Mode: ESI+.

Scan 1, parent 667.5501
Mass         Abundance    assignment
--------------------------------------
57.0704      228          C4H9+
59.0496      158          C3H7O+
69.0337      310          C4H5O+
69.0702      176          C5H9+
71.0858      172          C5H11+
81.0337      265          C5H5O+
81.0701      284          C6H9+
83.0493      320          C5H7O+
83.0858      187          C6H11+
95.0856      477          C7H11+
109.1014     211          C8H13+
111.0442     999          C6H7O2+
129.0546     389          C6H9O3+
385.2953     189          C22H41O5+
C40H75O7+; most likely C40H74O7 as [M+H]+. No structure assigned. Confidence 0.86. It comes off at 9.9 min.

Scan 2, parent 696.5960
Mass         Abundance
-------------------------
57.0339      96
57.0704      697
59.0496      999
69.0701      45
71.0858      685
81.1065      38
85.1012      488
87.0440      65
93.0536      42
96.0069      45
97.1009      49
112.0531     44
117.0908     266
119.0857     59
Ranked ion formulas (unconfirmed): C42H82NO4S+, score 0.54. Under C42H82NO4S+: fragments: 119.0857 C9H11+, 117.0908 C6H13O2+, 97.1009 C7H13+, 87.0440 C4H7O2+, 85.1012 C6H13+, 71.0858 C5H11+, 69.0701 C5H9+, 59.0496 C3H7O+, 57.0704 C4H9+, 57.0339 C3H5O+. It comes off at 10.0 min.

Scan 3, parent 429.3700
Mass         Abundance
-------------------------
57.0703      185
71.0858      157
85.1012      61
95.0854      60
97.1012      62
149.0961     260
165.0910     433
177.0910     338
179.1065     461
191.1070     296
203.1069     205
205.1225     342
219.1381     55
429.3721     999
Ranked ion formulas (unconfirmed): C24H49N2O4+, score 0.19. Small ions: 149.0961 C10H13O+, 97.1012 C7H13+, 95.0854 C7H11+, 85.1012 C6H13+, 71.0858 C5H11+, 57.0703 C4H9+. It comes off at 10.0 min.

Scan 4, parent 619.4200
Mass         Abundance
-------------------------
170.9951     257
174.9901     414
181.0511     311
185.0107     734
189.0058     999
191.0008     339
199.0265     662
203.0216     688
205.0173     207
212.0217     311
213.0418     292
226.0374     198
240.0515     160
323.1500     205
No confident match or formula. It comes off at 10.0 min.

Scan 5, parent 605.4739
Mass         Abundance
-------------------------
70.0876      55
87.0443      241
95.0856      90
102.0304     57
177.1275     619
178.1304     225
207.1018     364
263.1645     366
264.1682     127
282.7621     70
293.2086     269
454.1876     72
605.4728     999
Small ions: 95.0856 C7H11+, 87.0443 C4H7O2+. It comes off at 10.0 min.

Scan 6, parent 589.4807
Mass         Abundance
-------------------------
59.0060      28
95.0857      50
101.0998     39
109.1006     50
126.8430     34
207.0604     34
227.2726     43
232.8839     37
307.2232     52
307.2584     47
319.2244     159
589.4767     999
Small ions: 109.1006 C8H13+, 95.0857 C7H11+. It comes off at 10.1 min.

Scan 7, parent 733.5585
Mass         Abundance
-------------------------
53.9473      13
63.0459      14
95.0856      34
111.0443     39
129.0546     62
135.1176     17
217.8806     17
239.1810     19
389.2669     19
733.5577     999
Small ions: 129.0546 C6H9O3+, 111.0443 C6H7O2+, 95.0856 C7H11+. It comes off at 10.1 min.

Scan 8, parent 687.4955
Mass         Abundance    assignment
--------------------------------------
57.0703      45           C4H9+
67.0546      55           C5H7+
69.0339      53           C4H5O+
81.0336      52           C5H5O+
81.0701      89           C6H9+
83.0492      44           C5H7O+
83.0858      57           C6H11+
95.0858      67           C7H11+
111.0440     168          C6H7O2+
185.1308     40
308.7836     39
337.2722     70           C19H38NaO3+
351.2300     82           C22H32NaO2+
687.4938     999          precursor
Ion formula probably C43H68NaO5+. It comes off at 10.1 min.

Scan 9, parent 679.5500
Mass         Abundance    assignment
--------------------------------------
57.0706      73           C4H9+
67.0545      67           C5H7+
71.0858      73           C5H11+
81.0701      67           C6H9+
83.0494      104          C5H7O+
90.1143      70
95.0858      162          C7H11+
110.0669     66
111.0439     356          C6H7O2+
129.0544     90           C6H9O3+
183.1212     68
215.7612     65
585.4228     77
679.5536     999          precursor
Ion formula probably C41H75O7+. Confidence 0.56. It comes off at 10.1 min.

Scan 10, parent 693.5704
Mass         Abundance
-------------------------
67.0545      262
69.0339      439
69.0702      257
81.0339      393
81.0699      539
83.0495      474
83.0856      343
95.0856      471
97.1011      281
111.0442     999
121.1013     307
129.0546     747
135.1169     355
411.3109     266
Small ions: 135.1169 C10H15+, 129.0546 C6H9O3+, 121.1013 C9H13+, 111.0442 C6H7O2+, 97.1011 C7H13+, 95.0856 C7H11+, 83.0856 C6H11+, 83.0495 C5H7O+, 81.0699 C6H9+, 81.0339 C5H5O+, 69.0702 C5H9+, 69.0339 C4H5O+, 67.0545 C5H7+. It comes off at 10.1 min.

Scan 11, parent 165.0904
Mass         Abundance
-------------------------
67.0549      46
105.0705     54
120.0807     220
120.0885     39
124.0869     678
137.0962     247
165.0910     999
Losses from the precursor: CO to 137.0962. Small ions: 137.0962 C9H13O+, 124.0869 C6H10N3+, 120.0807 C8H10N+. Possible markers: 120.0807 (phenylalanine immonium). It comes off at 10.1 min.

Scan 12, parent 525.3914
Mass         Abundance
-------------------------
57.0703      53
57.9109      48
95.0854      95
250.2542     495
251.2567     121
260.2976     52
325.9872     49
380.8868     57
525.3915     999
The ion is C32H54NaO4+. This ion alone may not settle the call. It comes off at 10.1 min.

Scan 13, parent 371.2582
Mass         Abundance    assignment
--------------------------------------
95.0856      133          C7H11+
105.0699     133          C8H9+
133.1012     135          C10H13+
145.1010     139          C11H13+
147.1167     220          C11H15+
159.1169     255          C12H15+
253.1948     272          C19H25+ (loss of C5H10O3)
254.2024     159          C19H26+•
271.2052     137          C19H27O+ (loss of C5H8O2)
311.2939     999
312.2971     371
335.2365     120          C24H31O+ (loss of 2 H2O)
353.2476     417          C24H33O2+ (loss of H2O)
371.2582     240          precursor
The ion is C24H35O3+. Likely class: Steroids and steroid derivatives. Confidence 0.99. It comes off at 10.2 min.

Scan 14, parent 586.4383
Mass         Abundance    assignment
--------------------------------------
57.0703      120          C4H9+
115.9640     159
305.2451     33
306.1258     193          C16H21NO3P+
362.1867     275          C20H29NO3P+
418.2508     464          C24H37NO3P+ (loss of C12H24)
474.2443     47
474.3127     999          C28H45NO3P+ (loss of C8H16)
475.3145     93
530.3762     401          C32H53NO3P+ (loss of C4H8)
586.4417     83           precursor
C36H61NO3P+; most likely C36H60NO3P as [M+H]+. No structure assigned. Likely class: Benzene and substituted derivatives. Confidence 0.81. It comes off at 10.2 min.
Ranked candidates for C36H60NO3P [M+H]+: CCCCN(CCCC)P(=O)(Oc1ccc(C(C)(C)C)cc1C(C)(C)C)Oc1ccc(C(C)(C)C)cc1C(C)(C)C (in silico) 11% | CC(C)(C)c1cc(C(C)(C)C)c(OP(N)(=O)Oc2c(C(C)(C)C)cc(C(C)(C)C)cc2C(C)(C)C)c(C(C)(C)C)c1 (in silico) 3% | not listed 86%

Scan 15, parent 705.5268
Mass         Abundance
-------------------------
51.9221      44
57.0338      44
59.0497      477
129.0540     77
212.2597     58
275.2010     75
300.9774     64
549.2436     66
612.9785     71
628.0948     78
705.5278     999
Small ions: 59.0497 C3H7O+, 57.0338 C3H5O+. It comes off at 10.2 min.

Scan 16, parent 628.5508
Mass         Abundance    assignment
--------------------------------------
57.0704      284          C4H9+
69.0702      206          C5H9+
71.0859      223          C5H11+
81.0701      245          C6H9+
83.0857      209          C6H11+
85.1012      216          C6H13+
95.0856      385          C7H11+
97.1012      257          C7H13+
109.1012     198          C8H13+
113.0960     201          C7H13O+
123.1166     188          C9H15+
313.2730     999          C19H37O3+
355.2891     348
593.5143     390          C37H69O5+ (loss of H2O + NH3)
Ion formula probably C37H74NO6+. It comes off at 10.2 min.

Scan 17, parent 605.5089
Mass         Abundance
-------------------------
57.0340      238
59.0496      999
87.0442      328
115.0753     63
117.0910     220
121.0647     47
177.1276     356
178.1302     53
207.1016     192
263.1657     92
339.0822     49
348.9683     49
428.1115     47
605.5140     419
Small ions: 117.0910 C6H13O2+, 115.0753 C6H11O2+, 87.0442 C4H7O2+, 59.0496 C3H7O+, 57.0340 C3H5O+. It comes off at 10.2 min.

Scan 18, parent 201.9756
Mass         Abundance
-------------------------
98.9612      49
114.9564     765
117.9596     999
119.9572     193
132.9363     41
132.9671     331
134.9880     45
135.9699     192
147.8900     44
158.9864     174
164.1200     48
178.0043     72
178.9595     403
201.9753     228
Reads as inorganic or metal-containing ion. Confidence 0.80. It comes off at 10.3 min.

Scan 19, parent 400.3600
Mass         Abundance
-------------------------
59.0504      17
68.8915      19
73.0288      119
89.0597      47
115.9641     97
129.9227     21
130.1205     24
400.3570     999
Small ions: 89.0597 C4H9O2+, 73.0288 C3H5O2+. Possible markers: 89.0597 (polyethylene glycol unit). It comes off at 10.3 min.

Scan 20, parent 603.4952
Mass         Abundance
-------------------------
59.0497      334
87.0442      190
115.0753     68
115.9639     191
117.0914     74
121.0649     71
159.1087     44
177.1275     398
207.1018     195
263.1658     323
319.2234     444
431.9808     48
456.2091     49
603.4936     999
Ranked ion formulas (unconfirmed): C36H68NaO5+, score 0.16. Small ions: 121.0649 C8H9O+, 117.0914 C6H13O2+, 115.0753 C6H11O2+, 87.0442 C4H7O2+, 59.0497 C3H7O+. It comes off at 10.3 min.

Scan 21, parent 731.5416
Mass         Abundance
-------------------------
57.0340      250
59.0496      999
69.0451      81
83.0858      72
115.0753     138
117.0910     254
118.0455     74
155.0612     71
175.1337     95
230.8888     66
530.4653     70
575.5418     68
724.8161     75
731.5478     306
Small ions: 117.0910 C6H13O2+, 115.0753 C6H11O2+, 83.0858 C6H11+, 69.0451 C3H5N2+, 59.0496 C3H7O+, 57.0340 C3H5O+. It comes off at 10.4 min.

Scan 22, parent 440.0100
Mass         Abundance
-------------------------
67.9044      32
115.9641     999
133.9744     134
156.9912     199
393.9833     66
Reads as inorganic or metal-containing ion. Confidence 0.80. It comes off at 10.4 min.

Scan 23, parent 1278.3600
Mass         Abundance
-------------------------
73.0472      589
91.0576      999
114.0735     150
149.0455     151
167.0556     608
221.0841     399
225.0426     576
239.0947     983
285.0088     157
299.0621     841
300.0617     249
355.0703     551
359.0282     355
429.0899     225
Reads as siloxane background ion. Confidence 0.95. It comes off at 10.5 min.

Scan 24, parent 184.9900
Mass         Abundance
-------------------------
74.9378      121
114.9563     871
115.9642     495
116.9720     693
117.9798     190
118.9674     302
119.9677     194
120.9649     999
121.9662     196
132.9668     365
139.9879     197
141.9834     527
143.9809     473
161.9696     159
Reads as inorganic or metal-containing ion. Confidence 0.80. It comes off at 10.5 min.

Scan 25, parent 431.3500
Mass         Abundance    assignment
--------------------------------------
57.0704      77           C4H9+
71.0859      164          C5H11+
85.1014      63           C6H13+
115.9636     54
151.0757     184          C9H11O2+
165.0552     63           C9H9O3+
165.0912     74           C10H13O2+
167.0704     999          C9H11O3+
168.0742     60
177.0906     54           C11H13O2+
179.0705     58           C10H11O3+
207.1025     75           C12H15O3+
418.1526     59
431.3508     236          precursor
Ion formula probably C28H47O3+. Confidence 0.68. It comes off at 10.6 min.
Ranked candidates for C28H46O3 [M+H]+: CC(=CCC1=C(O)C(C)=C(C)C(=O)C1=O)CCCC(C)CCCC(C)CCCC(C)C 14% | CC1=C(C)C2=C(CCC(C)(CCCC(C)CCCC(C)CCCC(C)C)O2)C(=O)C1=O 14% | COC1=C(CC=C(C)CCCC(C)CCCC(C)CCCC(C)C)C(=O)C(C)=CC1=O 4% | not listed 68%

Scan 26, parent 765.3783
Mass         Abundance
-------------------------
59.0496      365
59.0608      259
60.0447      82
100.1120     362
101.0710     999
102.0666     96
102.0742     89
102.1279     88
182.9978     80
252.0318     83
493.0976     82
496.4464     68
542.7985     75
Small ions: 102.1279 C6H16N+, 101.0710 C4H9N2O+, 100.1120 C6H14N+, 60.0447 C2H6NO+, 59.0608 C2H7N2+, 59.0496 C3H7O+. It comes off at 10.7 min.

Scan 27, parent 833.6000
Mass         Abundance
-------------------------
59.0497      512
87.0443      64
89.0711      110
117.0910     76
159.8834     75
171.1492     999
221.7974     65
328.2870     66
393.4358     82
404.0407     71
Small ions: 171.1492 C9H19N2O+, 117.0910 C6H13O2+, 89.0711 C3H9N2O+, 87.0443 C4H7O2+, 59.0497 C3H7O+. It comes off at 10.7 min.

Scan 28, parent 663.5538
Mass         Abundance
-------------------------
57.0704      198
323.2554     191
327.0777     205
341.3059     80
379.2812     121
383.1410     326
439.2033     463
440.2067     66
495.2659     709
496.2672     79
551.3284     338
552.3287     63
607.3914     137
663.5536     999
Small ions: 57.0704 C4H9+. It comes off at 10.8 min.

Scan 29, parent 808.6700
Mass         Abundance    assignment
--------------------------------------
59.0497      333          C3H7O+
89.8826      62
94.8632      57
137.0982     62
262.2530     520          C18H32N+
264.2683     999          C18H34N+
331.2424     65           C25H31+
599.4392     72
Tentatively the lipid HexCer 42:3;O2 (C48H89NO8, [M+H]+). Confidence 0.59. It comes off at 10.8 min.

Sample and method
Organism or sample type: Mus musculus
Instrument: Q Exactive
Study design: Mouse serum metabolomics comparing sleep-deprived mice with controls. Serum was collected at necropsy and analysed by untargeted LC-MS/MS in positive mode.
Run details: method: C18 reverse phase, positive mode, Q Exactive; treatment: sleep deprivation; material: serum; extract: methanol-water (4:1); strain: C57BL/6N
Title: ONR Primary - plasma
Keywords: sleep, GNPS, plasma, metabolomics
Accession: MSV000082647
